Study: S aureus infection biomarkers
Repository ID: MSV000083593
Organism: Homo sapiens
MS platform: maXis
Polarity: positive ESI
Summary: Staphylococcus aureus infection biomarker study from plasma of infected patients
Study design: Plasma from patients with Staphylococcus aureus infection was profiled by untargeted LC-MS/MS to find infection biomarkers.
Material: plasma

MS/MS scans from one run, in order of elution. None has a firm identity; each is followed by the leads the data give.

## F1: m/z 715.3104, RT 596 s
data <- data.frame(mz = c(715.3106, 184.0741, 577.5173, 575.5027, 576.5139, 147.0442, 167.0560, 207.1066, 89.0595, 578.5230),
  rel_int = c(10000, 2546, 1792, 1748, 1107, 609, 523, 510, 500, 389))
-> Low-mass fragments fit 89.0595 C4H9O2+. Commonly read as 89.0595 (polyethylene glycol unit), though other structures fit.

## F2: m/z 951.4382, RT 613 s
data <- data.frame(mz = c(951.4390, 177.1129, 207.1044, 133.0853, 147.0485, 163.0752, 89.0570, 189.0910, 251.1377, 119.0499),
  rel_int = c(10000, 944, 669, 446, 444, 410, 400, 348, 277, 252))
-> Low-mass fragments fit 133.0853 C6H13O3+. Commonly read as 133.0853 (polyethylene glycol unit), though other structures fit.

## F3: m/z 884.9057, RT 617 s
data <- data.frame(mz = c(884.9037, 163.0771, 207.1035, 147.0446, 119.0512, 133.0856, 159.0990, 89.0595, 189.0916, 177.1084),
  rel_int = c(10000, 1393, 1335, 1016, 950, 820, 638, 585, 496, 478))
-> Low-mass fragments fit 133.0856 C6H13O3+, 89.0595 C4H9O2+. Commonly read as 133.0856 (polyethylene glycol unit), 89.0595 (polyethylene glycol unit), though other structures fit.

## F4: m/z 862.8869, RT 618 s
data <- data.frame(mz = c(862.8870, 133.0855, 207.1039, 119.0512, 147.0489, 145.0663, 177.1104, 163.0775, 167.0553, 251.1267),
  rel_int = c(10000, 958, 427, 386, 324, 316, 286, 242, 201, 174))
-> Low-mass fragments fit 133.0855 C6H13O3+. Commonly read as 133.0855 (polyethylene glycol unit), though other structures fit.
